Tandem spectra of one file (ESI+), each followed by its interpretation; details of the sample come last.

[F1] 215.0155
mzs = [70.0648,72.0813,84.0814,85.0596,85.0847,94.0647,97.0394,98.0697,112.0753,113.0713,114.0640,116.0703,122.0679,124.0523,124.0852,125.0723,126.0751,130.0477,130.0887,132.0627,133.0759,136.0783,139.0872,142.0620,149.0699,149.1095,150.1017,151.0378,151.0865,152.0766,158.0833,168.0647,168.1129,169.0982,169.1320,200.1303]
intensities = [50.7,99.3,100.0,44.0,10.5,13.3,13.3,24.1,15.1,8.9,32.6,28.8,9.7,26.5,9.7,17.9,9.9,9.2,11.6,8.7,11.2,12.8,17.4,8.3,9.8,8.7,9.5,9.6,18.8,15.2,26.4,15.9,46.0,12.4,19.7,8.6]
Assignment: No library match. No formula scored well. tR 19 s.

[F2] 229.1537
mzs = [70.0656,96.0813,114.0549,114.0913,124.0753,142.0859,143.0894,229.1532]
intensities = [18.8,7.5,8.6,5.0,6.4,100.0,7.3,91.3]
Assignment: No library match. No formula scored well. Small ions: 96.0813 C6H10N+, 70.0656 C4H8N+. Possible markers: 70.0656 (proline immonium). tR 21 s.

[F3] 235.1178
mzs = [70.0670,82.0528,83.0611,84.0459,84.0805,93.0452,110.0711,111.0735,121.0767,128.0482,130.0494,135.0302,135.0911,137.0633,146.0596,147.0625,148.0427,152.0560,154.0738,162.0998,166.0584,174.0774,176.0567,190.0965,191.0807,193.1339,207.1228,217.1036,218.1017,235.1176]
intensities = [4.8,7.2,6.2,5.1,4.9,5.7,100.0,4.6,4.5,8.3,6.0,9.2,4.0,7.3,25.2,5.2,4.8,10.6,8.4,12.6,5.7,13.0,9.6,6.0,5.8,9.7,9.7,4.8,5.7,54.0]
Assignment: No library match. No formula scored well. Small ions: 93.0452 C5H5N2+, 84.0459 C4H6NO+, 83.0611 C4H7N2+. tR 21 s.

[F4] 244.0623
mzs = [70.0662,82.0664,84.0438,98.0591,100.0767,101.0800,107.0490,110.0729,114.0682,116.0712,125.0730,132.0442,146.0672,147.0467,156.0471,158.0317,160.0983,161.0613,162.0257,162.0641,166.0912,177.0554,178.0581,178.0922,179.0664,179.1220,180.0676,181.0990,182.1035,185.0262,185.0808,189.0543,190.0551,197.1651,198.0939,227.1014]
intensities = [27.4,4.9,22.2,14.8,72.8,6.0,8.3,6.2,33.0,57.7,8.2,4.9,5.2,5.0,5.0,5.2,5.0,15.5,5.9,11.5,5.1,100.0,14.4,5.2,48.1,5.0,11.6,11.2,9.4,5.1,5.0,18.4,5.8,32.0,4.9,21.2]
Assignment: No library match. Formula candidates: C13H10NO4+, score 0.81. Top candidate: [M+H]+ of C13H9NO4. Under C13H10NO4+: fragment formulas: 177.0554 C10H9O3+, 161.0613 C10H9O2+, 132.0442 C8H6NO+, 107.0490 C7H7O+. tR 37 s.

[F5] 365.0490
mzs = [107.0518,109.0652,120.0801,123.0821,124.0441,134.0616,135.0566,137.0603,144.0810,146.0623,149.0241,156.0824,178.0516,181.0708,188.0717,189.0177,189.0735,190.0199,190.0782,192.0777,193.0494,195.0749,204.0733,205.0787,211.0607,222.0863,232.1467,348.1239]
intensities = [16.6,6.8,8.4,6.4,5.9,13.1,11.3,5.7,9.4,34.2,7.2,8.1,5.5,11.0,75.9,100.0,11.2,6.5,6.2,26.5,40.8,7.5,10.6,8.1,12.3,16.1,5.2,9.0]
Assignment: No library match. No formula scored well. Losses from the precursor: C6H8O6 to 189.0177. Small ions: 156.0824 C11H10N+. tR 70 s.

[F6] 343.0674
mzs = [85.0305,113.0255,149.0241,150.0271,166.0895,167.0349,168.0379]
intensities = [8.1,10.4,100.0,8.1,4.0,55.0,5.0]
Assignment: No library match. No formula scored well. Losses from the precursor: C6H8O6 to 167.0349. Small ions: 113.0255 C5H5O3+, 85.0305 C4H5O2+. tR 71 s.

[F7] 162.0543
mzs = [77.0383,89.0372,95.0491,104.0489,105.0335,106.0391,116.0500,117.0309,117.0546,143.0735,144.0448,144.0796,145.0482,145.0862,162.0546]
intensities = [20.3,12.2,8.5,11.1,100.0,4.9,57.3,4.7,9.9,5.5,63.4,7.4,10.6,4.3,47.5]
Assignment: Tentative composition C9H8NO2+. This scan alone may not settle the call. Confidence 0.67. tR 102 s.
Peaks: 77.0383 C6H5+; 95.0491 C6H7O+; 105.0335 C7H5O+; 116.0500 C8H6N+; 144.0448 C9H6NO+; 162.0546 C9H8NO2+ precursor
Structure candidates for C9H7NO2 [M+H]+, most likely first: 10% 2-phenyloxazol-5(4H)-one, O=C1CN=C(c2ccccc2)O1; 90% other

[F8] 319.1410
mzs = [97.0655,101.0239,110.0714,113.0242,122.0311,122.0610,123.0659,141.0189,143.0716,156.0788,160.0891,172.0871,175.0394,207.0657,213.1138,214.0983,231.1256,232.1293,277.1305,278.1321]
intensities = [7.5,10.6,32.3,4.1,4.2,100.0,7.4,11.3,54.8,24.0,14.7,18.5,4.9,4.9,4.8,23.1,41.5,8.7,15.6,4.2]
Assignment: Ion C15H19N4O4+, likely [M+H]+ of C15H18N4O4; structure open. Class: Carboxylic acids and derivatives. Confidence 0.83. tR 110 s.
Peaks: 97.0655 C6H9O+; 101.0239 C4H5O3+; 110.0714 C5H8N3+; 113.0242 C5H5O3+; 122.0610 C7H8NO+; 141.0189 C6H5O4+; 143.0716 C7H11O3+; 156.0788 C6H10N3O2+; 160.0891 C9H10N3+; 172.0871 C10H10N3+; 175.0394 C10H7O3+; 214.0983 C12H12N3O+; 231.1256 C12H15N4O+; 277.1305 C13H17N4O3+
Structure candidates for C15H18N4O4 [M+H]+, most likely first: 17% CC(=O)c1cccn1CCC(=O)NC(Cc1cnc[nH]1)C(=O)O (in silico); 83% other

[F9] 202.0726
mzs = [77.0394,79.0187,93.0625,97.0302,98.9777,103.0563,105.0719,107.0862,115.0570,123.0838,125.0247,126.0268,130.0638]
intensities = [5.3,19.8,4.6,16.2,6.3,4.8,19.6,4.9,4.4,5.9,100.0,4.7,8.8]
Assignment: Tentative composition C8H12NO5+. Confidence 0.65. tR 157 s.
Peaks: 77.0394 C6H5+; 79.0187 C5H3O+; 97.0302 C5H5O2+; 125.0247 C6H5O3+

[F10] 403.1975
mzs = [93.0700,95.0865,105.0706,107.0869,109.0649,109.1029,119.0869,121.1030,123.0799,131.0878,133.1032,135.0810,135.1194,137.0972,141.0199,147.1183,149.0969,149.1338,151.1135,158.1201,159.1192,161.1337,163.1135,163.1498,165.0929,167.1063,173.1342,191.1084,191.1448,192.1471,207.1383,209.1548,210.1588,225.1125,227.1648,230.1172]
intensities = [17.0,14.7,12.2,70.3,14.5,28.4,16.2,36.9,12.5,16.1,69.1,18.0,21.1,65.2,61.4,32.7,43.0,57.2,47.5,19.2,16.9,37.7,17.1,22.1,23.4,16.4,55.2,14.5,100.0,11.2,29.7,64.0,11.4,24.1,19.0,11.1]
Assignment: Ion C19H31O9+, likely [M+H]+ of C19H30O9; structure open. Confidence 0.82. tR 178 s.
Peaks: 93.0700 C7H9+; 95.0865 C7H11+; 105.0706 C8H9+; 107.0869 C8H11+; 109.0649 C7H9O+; 109.1029 C8H13+; 119.0869 C9H11+; 121.1030 C9H13+; 131.0878 C10H11+; 133.1032 C10H13+; 135.0810 C9H11O+; 137.0972 C9H13O+; 141.0199 C6H5O4+; 147.1183 C11H15+; 149.0969 C10H13O+; 149.1338 C11H17+; 151.1135 C10H15O+; 159.1192 C12H15+; 161.1337 C12H17+; 163.1135 C11H15O+; 163.1498 C12H19+; 165.0929 C10H13O2+; 173.1342 C13H17+; 191.1084 C12H15O2+; 191.1448 C13H19O+; 207.1383 C13H19O2+; 209.1548 C13H21O2+; 225.1125 C12H17O4+; 227.1648 C13H23O3+

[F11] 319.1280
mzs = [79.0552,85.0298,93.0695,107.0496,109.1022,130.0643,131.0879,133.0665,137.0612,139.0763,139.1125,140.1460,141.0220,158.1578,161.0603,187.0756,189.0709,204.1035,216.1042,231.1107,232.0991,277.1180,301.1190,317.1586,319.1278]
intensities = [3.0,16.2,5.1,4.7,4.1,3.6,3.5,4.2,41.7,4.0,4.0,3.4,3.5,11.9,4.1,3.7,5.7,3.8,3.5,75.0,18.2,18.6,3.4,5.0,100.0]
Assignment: Ion C14H20N2NaO5+, likely [M+Na]+ of C14H20N2O5; structure open. This scan alone may not settle the call. Confidence 0.87. tR 186 s.
Peaks: 79.0552 C6H7+; 85.0298 C4H5O2+; 107.0496 C7H7O+; 109.1022 C8H13+; 130.0643 C7H9NNa+; 131.0879 C10H11+; 133.0665 C9H9O+; 137.0612 C8H9O2+; 139.0763 C8H11O2+; 139.1125 C9H15O+; 161.0603 C10H9O2+; 204.1035 C12H14NO2+; 216.1042 C13H14NO2+; 231.1107 C11H16N2NaO2+; 232.0991 C13H14NO3+; 277.1180 C12H18N2NaO4+; 301.1190 C14H18N2NaO4+; 319.1278 C14H20N2NaO5+ precursor

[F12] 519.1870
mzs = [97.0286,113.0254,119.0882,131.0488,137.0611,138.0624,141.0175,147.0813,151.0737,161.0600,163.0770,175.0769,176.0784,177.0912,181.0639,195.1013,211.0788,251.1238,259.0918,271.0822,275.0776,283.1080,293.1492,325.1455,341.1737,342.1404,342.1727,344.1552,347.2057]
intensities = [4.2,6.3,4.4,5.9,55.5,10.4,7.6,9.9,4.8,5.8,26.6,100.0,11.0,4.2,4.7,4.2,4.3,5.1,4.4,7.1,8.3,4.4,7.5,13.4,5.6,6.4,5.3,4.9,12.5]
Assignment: Tentative composition C26H31O11+. Confidence 0.56. tR 191 s.
Peaks: 97.0286 C5H5O2+; 113.0254 C5H5O3+; 137.0611 C8H9O2+; 147.0813 C10H11O+; 161.0600 C10H9O2+; 163.0770 C10H11O2+; 175.0769 C11H11O2+; 177.0912 C11H13O2+; 211.0788 C14H11O2+; 271.0822 C12H15O7+; 275.0776 C11H15O8+; 325.1455 C20H21O4+

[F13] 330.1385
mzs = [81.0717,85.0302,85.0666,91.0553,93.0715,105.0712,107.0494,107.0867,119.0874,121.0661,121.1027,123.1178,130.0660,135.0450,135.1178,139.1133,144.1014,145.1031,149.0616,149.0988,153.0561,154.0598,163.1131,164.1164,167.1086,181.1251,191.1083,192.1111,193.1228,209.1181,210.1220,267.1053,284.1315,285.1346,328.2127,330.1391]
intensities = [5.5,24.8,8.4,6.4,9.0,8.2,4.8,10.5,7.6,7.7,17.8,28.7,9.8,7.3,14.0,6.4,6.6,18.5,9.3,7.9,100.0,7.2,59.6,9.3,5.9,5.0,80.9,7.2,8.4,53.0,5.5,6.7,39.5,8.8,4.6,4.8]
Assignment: Ion C15H24NO5S+, likely [M+H]+ of C15H23NO5S; structure open. Confidence 0.86. tR 202 s.
Peaks: 81.0717 C6H9+; 85.0302 C4H5O2+; 85.0666 C5H9O+; 91.0553 C7H7+; 93.0715 C7H9+; 105.0712 C8H9+; 107.0494 C7H7O+; 107.0867 C8H11+; 119.0874 C9H11+; 121.0661 C8H9O+; 121.1027 C9H13+; 123.1178 C9H15+; 130.0660 C9H8N+; 135.0450 C8H7O2+; 135.1178 C10H15+; 139.1133 C9H15O+; 145.1031 C11H13+; 149.0616 C9H9O2+; 153.0561 C8H9O3+; 163.1131 C11H15O+; 167.1086 C10H15O2+; 181.1251 C11H17O2+; 191.1083 C12H15O2+; 193.1228 C12H17O2+; 209.1181 C12H17O3+; 267.1053 C14H19O3S+; 284.1315 C14H22NO3S+; 330.1391 C15H24NO5S+ precursor

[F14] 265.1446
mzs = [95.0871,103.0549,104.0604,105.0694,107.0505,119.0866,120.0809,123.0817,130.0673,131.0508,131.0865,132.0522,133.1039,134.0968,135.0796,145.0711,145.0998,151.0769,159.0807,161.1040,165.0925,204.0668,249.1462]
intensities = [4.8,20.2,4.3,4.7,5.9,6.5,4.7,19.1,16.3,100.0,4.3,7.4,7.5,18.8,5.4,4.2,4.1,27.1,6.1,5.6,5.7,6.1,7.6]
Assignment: Ion C15H21O4+, likely [M+H]+ of C15H20O4; structure open. Confidence 0.89. tR 203 s.
Peaks: 95.0871 C7H11+; 103.0549 C8H7+; 105.0694 C8H9+; 107.0505 C7H7O+; 119.0866 C9H11+; 123.0817 C8H11O+; 131.0508 C9H7O+; 131.0865 C10H11+; 151.0769 C9H11O2+; 159.0807 C11H11O+; 165.0925 C10H13O2+

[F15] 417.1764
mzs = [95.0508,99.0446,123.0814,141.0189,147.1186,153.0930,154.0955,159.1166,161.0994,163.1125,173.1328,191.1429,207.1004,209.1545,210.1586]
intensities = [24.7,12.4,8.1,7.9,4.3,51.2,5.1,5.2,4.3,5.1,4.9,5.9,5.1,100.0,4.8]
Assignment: Tentative composition C19H29O10+. Confidence 0.55. tR 204 s.
Peaks: 95.0508 C6H7O+; 99.0446 C5H7O2+; 123.0814 C8H11O+; 141.0189 C6H5O4+; 147.1186 C11H15+; 153.0930 C9H13O2+; 163.1125 C11H15O+; 173.1328 C13H17+; 209.1545 C13H21O2+

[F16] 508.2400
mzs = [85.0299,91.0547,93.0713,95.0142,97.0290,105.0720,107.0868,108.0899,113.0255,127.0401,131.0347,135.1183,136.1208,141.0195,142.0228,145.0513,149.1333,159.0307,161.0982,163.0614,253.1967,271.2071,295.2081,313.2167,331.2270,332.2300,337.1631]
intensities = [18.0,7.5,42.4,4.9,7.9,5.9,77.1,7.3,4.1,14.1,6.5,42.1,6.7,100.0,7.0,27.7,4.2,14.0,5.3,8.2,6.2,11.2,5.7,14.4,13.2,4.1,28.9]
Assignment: Ion C22H38NO12+, likely [M+NH4]+ of C22H34O12; structure open. Confidence 0.90. tR 229 s.
Peaks: 85.0299 C4H5O2+; 91.0547 C7H7+; 93.0713 C7H9+; 95.0142 C5H3O2+; 97.0290 C5H5O2+; 105.0720 C8H9+; 107.0868 C8H11+; 113.0255 C5H5O3+; 127.0401 C6H7O3+; 131.0347 C5H7O4+; 135.1183 C10H15+; 141.0195 C6H5O4+; 145.0513 C6H9O4+; 149.1333 C11H17+; 159.0307 C6H7O5+; 161.0982 C11H13O+; 163.0614 C6H11O5+; 253.1967 C19H25+; 271.2071 C19H27O+; 295.2081 C21H27O+; 313.2167 C21H29O2+; 331.2270 C21H31O3+

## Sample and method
Organism: Homo sapiens
Mass spectrometer: maXis
Preparation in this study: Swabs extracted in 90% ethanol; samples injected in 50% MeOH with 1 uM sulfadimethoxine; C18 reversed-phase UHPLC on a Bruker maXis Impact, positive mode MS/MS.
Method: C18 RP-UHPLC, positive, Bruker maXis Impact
Material: urine
Clinical group: pregnant
Treatment: after probiotic supplement
Data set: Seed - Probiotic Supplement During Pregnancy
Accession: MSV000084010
